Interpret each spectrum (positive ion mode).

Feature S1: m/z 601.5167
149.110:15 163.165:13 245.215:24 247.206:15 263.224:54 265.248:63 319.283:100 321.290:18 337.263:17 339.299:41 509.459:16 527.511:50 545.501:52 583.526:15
Best ion formula, uncertain: C39H69O4+. This scan alone may not settle the call. tR 1656 s.

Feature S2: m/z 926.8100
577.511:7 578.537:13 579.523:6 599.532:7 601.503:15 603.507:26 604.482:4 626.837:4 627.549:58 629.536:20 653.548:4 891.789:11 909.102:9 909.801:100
Best ion formula, uncertain: C59H108NO6+. This scan alone may not settle the call. Much of the strong signal is not assigned to this ion. tR 1662 s.

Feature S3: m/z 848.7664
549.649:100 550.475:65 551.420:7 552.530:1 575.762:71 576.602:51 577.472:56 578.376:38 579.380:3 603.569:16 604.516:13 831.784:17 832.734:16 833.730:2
Best ion formula, uncertain: C53H102NO6+. Much of the strong signal is not assigned to this ion. tR 1651 s.

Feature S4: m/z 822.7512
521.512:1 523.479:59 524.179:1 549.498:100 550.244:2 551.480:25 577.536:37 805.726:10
Best ion formula, uncertain: C51H100NO6+. tR 1654 s.

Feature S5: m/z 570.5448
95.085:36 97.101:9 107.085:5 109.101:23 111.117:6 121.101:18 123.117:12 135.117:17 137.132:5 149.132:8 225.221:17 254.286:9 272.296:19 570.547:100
Best ion formula, uncertain: C35H72NO4+. This scan alone may not settle the call. tR 1653 s.
Annotated peaks: 570.547: precursor; 225.221: C15H29O+; 149.132: C11H17+; 137.132: C10H17+; 135.117: C10H15+; 123.117: C9H15+; 121.101: C9H13+; 111.117: C8H15+; 109.101: C8H13+; 107.085: C8H11+; 97.101: C7H13+; 95.085: C7H11+

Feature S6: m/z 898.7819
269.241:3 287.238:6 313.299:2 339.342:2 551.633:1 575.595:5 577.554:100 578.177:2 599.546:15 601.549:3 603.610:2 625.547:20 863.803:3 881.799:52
Best ion formula, uncertain: C57H104NO6+. tR 1652 s.
Annotated peaks: 577.554: C38H73O3+

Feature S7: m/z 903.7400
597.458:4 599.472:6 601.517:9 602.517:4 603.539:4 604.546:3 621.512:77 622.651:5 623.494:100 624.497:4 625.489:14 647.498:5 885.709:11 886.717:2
The ion is C57H100NaO6+. This scan alone may not settle the call. tR 1636 s.

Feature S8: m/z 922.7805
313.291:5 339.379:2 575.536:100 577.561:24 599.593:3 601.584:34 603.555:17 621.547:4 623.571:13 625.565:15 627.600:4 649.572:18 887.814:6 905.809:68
Best ion formula, uncertain: C59H104NO6+. tR 1634 s.

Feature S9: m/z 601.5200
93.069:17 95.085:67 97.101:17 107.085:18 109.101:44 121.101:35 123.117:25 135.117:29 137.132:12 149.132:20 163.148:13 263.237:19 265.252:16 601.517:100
Likely formula C39H70O5 ([M+H-H2O]+, ion C39H69O4+). tR 1640 s.
Annotated peaks: 601.517: precursor; 265.252: C18H33O+; 263.237: C18H31O+; 163.148: C12H19+; 149.132: C11H17+; 137.132: C10H17+; 135.117: C10H15+; 123.117: C9H15+; 121.101: C9H13+; 109.101: C8H13+; 107.085: C8H11+; 97.101: C7H13+; 95.085: C7H11+; 93.069: C7H9+

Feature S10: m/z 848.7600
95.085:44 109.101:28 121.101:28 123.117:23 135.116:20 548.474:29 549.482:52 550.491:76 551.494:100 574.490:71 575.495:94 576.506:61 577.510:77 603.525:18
The ion is C53H100NO6+. What was isolated is the M+2 isotope of that ion. tR 1636 s.

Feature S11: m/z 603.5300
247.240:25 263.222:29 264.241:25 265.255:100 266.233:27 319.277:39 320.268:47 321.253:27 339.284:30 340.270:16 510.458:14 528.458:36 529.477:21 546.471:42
The ion is C39H71O4+. This scan alone may not settle the call. tR 1658 s.

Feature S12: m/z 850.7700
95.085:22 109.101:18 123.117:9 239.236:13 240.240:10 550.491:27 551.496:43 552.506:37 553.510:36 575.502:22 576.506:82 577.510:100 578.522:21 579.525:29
Best ion formula, uncertain: C53H102NO6+. What was isolated is the M+2 isotope of that ion. tR 1661 s.

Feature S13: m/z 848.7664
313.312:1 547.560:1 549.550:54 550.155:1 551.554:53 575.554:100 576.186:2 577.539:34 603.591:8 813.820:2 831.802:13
The ion is C53H102NO6+. This scan alone may not settle the call. Much of the strong signal is not assigned to this ion. tR 1660 s.

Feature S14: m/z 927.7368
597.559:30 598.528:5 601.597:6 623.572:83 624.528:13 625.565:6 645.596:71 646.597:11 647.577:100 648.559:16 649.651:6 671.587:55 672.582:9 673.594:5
Likely formula C59H100O6 ([M+Na]+, ion C59H100NaO6+). This scan alone may not settle the call. tR 1624 s.
Annotated peaks: 647.577: C45H75O2+

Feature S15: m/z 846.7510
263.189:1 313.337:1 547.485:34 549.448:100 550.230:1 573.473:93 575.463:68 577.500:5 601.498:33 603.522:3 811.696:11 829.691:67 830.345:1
Best ion formula, uncertain: C53H100NO6+. tR 1632 s.

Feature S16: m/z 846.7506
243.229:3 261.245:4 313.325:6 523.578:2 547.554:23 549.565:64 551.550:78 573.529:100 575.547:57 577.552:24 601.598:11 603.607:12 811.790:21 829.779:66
Best ion formula, uncertain: C53H100NO6+. tR 1642 s.

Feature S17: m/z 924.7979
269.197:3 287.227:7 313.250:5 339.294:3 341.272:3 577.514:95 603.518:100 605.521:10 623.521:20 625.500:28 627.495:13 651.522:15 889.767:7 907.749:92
Best ion formula, uncertain: C59H106NO6+. tR 1658 s.

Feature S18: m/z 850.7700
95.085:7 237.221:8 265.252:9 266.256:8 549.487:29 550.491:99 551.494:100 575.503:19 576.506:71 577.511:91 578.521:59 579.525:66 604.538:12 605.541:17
Best ion formula, uncertain: C53H102NO6+. What was isolated is the M+2 isotope of that ion. tR 1652 s.

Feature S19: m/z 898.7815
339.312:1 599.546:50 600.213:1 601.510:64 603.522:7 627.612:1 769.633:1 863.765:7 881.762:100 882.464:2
The ion is C57H104NO6+. tR 1634 s.

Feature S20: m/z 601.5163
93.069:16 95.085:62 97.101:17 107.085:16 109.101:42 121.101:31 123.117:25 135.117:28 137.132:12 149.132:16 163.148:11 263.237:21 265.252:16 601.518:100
Best ion formula, uncertain: C39H69O4+. tR 1630 s.
Annotated peaks: 601.518: precursor; 265.252: C18H33O+; 263.237: C18H31O+; 163.148: C12H19+; 149.132: C11H17+; 137.132: C10H17+; 135.117: C10H15+; 123.117: C9H15+; 121.101: C9H13+; 109.101: C8H13+; 107.085: C8H11+; 97.101: C7H13+; 95.085: C7H11+; 93.069: C7H9+

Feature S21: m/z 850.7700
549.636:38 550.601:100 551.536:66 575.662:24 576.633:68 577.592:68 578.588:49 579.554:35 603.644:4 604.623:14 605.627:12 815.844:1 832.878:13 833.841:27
Best ion formula, uncertain: C53H102NO6+. What was isolated is the M+2 isotope of that ion. tR 1652 s.

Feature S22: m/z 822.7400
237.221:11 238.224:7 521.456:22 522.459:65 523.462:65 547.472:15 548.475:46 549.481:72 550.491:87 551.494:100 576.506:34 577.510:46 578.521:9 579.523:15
Best ion formula, uncertain: C51H98NO6+. What was isolated is the M+2 isotope of that ion. tR 1624 s.

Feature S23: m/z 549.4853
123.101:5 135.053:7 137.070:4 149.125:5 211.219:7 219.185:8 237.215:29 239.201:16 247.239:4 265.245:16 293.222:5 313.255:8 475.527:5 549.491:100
Low-mass fragments fit 137.070 C7H9N2O+. tR 1626 s.

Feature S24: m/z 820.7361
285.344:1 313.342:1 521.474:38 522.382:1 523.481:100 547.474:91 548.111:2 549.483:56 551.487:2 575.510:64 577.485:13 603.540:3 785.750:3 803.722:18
The ion is C51H98NO6+. tR 1632 s.

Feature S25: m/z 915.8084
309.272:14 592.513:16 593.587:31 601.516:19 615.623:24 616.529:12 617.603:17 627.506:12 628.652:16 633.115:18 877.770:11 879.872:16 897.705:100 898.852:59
Best ion formula, uncertain: C57H107N2O6+. This ion alone may not settle the call. Much of the strong signal is not assigned to this ion. tR 1657 s.

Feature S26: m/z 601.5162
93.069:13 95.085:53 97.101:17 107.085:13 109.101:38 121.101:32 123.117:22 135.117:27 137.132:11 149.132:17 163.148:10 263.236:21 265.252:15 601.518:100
Best ion formula, uncertain: C39H69O4+. tR 1666 s.
Annotated peaks: 601.518: precursor; 265.252: C18H33O+; 263.236: C18H31O+; 163.148: C12H19+; 149.132: C11H17+; 137.132: C10H17+; 135.117: C10H15+; 123.117: C9H15+; 121.101: C9H13+; 109.101: C8H13+; 107.085: C8H11+; 97.101: C7H13+; 95.085: C7H11+; 93.069: C7H9+

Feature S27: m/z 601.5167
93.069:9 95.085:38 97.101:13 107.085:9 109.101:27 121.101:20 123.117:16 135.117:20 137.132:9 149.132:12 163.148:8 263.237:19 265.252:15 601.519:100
Best ion formula, uncertain: C39H69O4+. tR 1656 s.
Annotated peaks: 601.519: precursor; 265.252: C18H33O+; 263.237: C18H31O+; 163.148: C12H19+; 149.132: C11H17+; 137.132: C10H17+; 135.117: C10H15+; 123.117: C9H15+; 121.101: C9H13+; 109.101: C8H13+; 107.085: C8H11+; 97.101: C7H13+; 95.085: C7H11+; 93.069: C7H9+

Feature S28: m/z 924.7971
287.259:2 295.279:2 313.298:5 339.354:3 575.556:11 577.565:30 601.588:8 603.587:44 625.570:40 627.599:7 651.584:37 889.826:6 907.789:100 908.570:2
The ion is C59H106NO6+. This scan alone may not settle the call. tR 1648 s.

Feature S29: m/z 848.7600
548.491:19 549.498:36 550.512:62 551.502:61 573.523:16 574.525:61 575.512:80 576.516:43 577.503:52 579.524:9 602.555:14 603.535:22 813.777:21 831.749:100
Best ion formula, uncertain: C53H100NO6+. What was isolated is the M+2 isotope of that ion. tR 1636 s.

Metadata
Organism or sample type: Homo sapiens
Instrument: LTQ Velos ETD
Preparation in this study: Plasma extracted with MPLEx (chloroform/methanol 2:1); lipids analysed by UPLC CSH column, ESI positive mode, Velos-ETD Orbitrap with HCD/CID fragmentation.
Method: LC-MS/MS lipidomics, positive mode
Material: blood plasma
Clinical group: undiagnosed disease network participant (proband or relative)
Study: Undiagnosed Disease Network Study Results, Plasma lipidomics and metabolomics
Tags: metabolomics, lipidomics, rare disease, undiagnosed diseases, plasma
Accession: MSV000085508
